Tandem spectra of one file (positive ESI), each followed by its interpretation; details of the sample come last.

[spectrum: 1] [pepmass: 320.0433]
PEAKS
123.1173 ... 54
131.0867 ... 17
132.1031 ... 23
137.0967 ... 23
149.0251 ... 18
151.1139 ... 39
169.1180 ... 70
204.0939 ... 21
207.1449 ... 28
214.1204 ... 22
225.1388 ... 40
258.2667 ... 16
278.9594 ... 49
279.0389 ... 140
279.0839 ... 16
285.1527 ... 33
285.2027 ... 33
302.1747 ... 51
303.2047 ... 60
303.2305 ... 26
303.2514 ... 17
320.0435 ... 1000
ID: By mass alone: 137.0967 C9H13O+. No formula scored well. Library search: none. Eluted at 32 s.

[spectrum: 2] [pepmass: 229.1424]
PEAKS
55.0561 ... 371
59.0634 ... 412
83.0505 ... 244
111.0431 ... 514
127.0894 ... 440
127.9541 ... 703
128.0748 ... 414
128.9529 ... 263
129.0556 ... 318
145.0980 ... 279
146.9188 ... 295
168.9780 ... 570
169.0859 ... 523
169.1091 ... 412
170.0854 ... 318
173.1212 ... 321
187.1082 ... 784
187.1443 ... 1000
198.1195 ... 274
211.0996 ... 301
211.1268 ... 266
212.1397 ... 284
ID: Best ion formula, uncertain: C12H21O4+. This spectrum alone may not be enough to confirm it. Eluted at 236 s.

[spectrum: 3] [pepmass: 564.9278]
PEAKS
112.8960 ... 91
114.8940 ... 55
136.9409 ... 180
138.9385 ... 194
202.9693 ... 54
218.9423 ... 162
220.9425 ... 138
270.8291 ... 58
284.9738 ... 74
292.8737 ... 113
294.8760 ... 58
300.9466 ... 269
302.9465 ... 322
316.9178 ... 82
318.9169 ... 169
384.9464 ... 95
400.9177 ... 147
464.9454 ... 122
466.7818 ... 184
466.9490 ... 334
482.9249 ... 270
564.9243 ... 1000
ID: Likely inorganic or metal-containing ion. Eluted at 25 s.

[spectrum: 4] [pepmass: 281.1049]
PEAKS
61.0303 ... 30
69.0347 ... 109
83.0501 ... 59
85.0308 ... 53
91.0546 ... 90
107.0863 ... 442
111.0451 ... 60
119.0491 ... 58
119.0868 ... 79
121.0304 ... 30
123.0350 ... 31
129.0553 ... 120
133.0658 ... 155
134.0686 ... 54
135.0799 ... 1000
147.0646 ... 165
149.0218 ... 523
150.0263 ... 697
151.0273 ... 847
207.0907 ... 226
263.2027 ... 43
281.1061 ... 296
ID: By mass alone: 129.0553 C6H9O3+, 107.0863 C8H11+, 91.0546 C7H7+, 83.0501 C5H7O+. No formula scored well. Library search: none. Eluted at 31 s.

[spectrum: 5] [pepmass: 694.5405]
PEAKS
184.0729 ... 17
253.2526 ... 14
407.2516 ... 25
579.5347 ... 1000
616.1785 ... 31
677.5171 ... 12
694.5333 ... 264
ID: Best ion formula, uncertain: C37H77NO8P+. This scan alone may not settle the call. Eluted at 177 s.

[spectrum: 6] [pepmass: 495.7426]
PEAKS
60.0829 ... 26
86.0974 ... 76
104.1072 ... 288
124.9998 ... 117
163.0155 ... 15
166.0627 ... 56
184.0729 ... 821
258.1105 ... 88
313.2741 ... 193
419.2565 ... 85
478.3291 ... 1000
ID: By mass alone: 104.1072 C5H14NO+, 86.0974 C5H12N+. No formula scored well. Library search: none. Eluted at 100 s.

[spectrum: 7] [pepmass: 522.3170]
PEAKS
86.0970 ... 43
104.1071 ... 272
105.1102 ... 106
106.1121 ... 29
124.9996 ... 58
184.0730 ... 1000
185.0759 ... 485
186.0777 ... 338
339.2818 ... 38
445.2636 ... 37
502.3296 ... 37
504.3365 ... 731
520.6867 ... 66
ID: C25H49NO8P+; most likely C25H48NO8P as [M+H]+. No structure assigned. Eluted at 85 s.

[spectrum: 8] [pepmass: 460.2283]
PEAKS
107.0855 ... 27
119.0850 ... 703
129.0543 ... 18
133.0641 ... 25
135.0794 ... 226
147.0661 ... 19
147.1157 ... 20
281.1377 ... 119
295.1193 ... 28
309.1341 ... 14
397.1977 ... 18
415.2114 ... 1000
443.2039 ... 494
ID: By mass alone: 119.0850 C9H11+. Candidate ion formulas, none certain: C18H39NO10P+ (score 0.44, explains 100%); C23H35NNaO7+ (score 0.43, explains 100%). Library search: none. Eluted at 47 s.

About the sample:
Organism or sample type: Mus musculus
Strain: C57BL/6
Time: 16 weeks of age
Material: plasma
Treatment: high-fat diet plus streptozotocin
Title: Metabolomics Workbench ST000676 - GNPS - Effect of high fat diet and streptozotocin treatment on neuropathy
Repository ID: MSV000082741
